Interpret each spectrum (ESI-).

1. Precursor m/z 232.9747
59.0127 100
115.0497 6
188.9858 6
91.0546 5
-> By mass alone: 59.0127 C2H3O2-. Formula candidates: C7H5O7S- 0.38. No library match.

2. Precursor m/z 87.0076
87.0074 100 = C3H3O3- (precursor)
59.0127 6 = C2H3O2- (CO lost)
72.9918 2 = C2HO3- (CH2 lost)
-> Tentative composition C3H3O3-. May be an in-source fragment.

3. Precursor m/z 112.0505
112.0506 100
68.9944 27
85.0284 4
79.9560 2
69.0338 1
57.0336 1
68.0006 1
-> Tentative composition C4H6N3O-.

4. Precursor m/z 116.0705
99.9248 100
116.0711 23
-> The ion is C5H10NO2-. Much of the strong signal is not assigned to this ion.

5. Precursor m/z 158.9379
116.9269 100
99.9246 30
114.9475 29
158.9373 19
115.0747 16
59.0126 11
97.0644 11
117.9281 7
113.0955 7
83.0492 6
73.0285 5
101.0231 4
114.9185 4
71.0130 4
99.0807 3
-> Likely iron adduct ion: FeC3H3O4-.

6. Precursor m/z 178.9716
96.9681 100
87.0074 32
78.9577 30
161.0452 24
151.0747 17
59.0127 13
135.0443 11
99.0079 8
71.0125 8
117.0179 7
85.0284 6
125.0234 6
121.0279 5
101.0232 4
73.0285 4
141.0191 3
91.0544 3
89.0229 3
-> Likely salt cluster ion: C2H5O6PNa-.

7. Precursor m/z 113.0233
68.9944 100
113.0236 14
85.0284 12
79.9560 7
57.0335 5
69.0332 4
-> Ion C5H5O3-, likely [M-H]- of C5H6O3; structure open.

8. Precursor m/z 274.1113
196.1327 100 = C11H18NO2- (CH2O2S lost)
91.0544 89 = C7H7- (C5H13NO4S lost)
82.0159 30
137.0717 26
117.0330 22 = C8H5O- (C4H15NO3S lost)
92.0579 17
83.0242 16
229.1340 15
78.9577 13
80.9640 11 = HO3S- (C12H19NO lost)
96.9682 11
240.1224 9 = C12H18NO4- (H2S lost)
197.1363 7
135.0441 6 = C8H7O2- (C4H13NO2S lost)
230.1359 6
138.0749 6
134.0457 5
59.0127 5 = C2H3O2-
-> Ion C12H20NO4S-, likely [M-H]- of C12H21NO4S; structure open. Class: Carboxylic acids and derivatives. A better scan would help confirm this.

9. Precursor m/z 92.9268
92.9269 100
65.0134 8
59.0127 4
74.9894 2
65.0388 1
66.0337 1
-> Formula: undetermined. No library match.

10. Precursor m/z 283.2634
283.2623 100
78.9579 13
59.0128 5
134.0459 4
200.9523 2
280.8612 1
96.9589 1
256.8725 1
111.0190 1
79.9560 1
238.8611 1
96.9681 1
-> Ion C18H35O2-, likely [M-H]- of C18H36O2; structure open.

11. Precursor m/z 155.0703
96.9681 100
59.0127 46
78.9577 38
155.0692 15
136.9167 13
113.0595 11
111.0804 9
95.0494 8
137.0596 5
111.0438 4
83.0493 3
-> Ion C8H11O3-, likely [M-H]- of C8H12O3; structure open. Much of the strong signal is not assigned to this ion.

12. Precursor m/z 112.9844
68.9945 100 = CF3- (CO2 lost)
85.0285 12
79.9561 6
112.9850 5 = C2F3O2- (precursor)
57.0335 4
69.0334 3
-> Tentative composition C2F3O2-. The call may need more than this one scan.
Candidates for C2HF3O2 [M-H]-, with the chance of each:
Trifluoroacetic acid, O=C(O)C(F)(F)F: 44%
something else: 56%

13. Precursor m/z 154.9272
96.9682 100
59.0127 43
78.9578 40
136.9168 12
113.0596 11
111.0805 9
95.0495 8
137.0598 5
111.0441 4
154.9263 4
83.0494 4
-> Precursor loses H2O to 136.9168. Formula: undetermined. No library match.

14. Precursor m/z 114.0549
114.0546 100 = C5H8NO2- (precursor)
97.9306 13
68.9944 11
71.0492 10 = C4H7O- (HNCO lost)
59.0127 6 = C2H3O2- (C3H5N lost)
85.0282 4 = C4H5O2- (CH3N lost)
66.0338 3 = C4H4N- (CH4O2 lost)
71.0125 2 = C3H3O2- (C2H5N lost)
97.0286 2 = C5H5O2- (NH3 lost)
57.0336 2 = C3H5O- (C2H3NO lost)
72.0084 1 = C2H2NO2- (C3H6 lost)
69.0332 1 = C4H5O- (CH3NO lost)
69.9976 1
86.0321 1
86.0235 1 = C3H4NO2- (C2H4 lost)
-> Ion C5H8NO2-, likely [M-H]- of C5H9NO2; structure open.
Candidates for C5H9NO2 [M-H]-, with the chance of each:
Proline, O=C(O)C1CCCN1: 19%
Allylglycine, C=CCC(N)C(=O)O: 5%
something else: 76%

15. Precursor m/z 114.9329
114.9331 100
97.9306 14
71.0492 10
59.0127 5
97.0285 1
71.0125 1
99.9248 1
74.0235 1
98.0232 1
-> Formula: undetermined. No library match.

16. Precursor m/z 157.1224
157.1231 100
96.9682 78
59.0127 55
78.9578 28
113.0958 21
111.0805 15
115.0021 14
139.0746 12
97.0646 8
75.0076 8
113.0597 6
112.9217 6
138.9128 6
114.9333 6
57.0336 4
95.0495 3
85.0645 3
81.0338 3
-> Ion C9H17O2-, likely [M-H]- of C9H18O2; structure open.

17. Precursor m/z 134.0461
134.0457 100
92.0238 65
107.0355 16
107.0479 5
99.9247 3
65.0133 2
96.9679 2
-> Tentative composition C4H8NO4-. This ion alone may not settle the call.

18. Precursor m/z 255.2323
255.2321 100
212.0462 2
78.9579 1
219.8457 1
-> Tentative composition C16H31O2-.

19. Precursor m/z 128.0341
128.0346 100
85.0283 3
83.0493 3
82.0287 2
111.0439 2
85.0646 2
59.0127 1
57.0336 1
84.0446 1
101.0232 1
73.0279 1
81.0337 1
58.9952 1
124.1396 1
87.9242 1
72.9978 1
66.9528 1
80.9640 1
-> The ion is C5H6NO3-.

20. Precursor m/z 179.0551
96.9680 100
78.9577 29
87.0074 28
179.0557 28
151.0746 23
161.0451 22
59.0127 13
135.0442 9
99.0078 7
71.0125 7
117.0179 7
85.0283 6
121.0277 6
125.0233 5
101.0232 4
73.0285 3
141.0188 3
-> The ion is C6H11O6-. Much of the strong signal is not assigned to this ion.

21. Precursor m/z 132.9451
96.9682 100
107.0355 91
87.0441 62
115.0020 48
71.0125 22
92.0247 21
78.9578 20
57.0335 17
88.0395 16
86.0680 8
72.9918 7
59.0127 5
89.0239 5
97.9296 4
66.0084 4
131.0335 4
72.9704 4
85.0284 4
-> Precursor loses HCl to 96.9682. Formula: undetermined. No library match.

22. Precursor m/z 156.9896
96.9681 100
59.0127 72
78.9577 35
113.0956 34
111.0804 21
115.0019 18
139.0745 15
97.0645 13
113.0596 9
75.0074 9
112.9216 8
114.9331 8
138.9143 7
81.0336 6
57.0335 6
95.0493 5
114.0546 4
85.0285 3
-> Precursor loses C2H4O2 to 96.9681, H3PO4 to 59.0127. By mass alone: 75.0074 C2H3O3-, 59.0127 C2H3O2-. Formula: undetermined. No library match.

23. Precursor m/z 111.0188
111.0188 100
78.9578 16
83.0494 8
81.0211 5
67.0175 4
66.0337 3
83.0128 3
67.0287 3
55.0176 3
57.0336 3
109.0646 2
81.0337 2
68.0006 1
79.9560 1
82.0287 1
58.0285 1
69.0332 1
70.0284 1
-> Ion C4H3N2O2-, likely [M-H]- of C4H4N2O2; structure open.

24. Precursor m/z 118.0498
100.9252 100
59.0128 69 = C2H3O2- (C2H5NO lost)
74.0235 31 = C2H4NO2- (C2H4O lost)
72.0077 14 = C2H2NO2- (C2H6O lost)
101.9230 12
118.0494 9 = C4H8NO3- (precursor)
99.9248 7
76.9649 6
-> Ion C4H8NO3-, likely [M-H]- of C4H9NO3; structure open.
Candidates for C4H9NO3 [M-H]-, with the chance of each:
threonine, CC(O)C(N)C(=O)O: 44%
2,3-dihydroxybutanamide, CC(O)C(O)C(N)=O: 8%
.gamma.-Amino-.beta.-hydroxybutyric acid, NCC(O)CC(=O)O: 5%
something else: 43%

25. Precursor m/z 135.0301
135.0308 100 = C5H3N4O- (precursor)
92.0238 69 = C4H2N3- (HNCO lost)
107.0356 5 = C4H3N4- (CO lost)
107.0484 5
99.9248 3
93.0334 2
65.0135 2
-> Ion C5H3N4O-, likely [M-H]- of C5H4N4O; structure open. A better scan would help confirm this.
Candidates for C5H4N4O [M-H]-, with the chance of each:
Hypoxanthine, Oc1ncnc2nc[nH]c12: 23%
Allopurinol, Oc1ncnc2n[nH]cc12: 14%
2-Hydroxypurine, O=c1ncc2[nH]cnc2[nH]1: 4%
something else: 59%

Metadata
Species named by the depositors: Rattus norvegicus
Acquired on: Thermo Q Exactive HF-X Orbitrap
Sample metadata: method: negative ion mode, reversed phase HSS T3; material: Rat H9C2 cell line; chromatography: Reversed phase; ACQUITY UPLC HSS T3 (100 x 2.1mm,1.8um)
Title: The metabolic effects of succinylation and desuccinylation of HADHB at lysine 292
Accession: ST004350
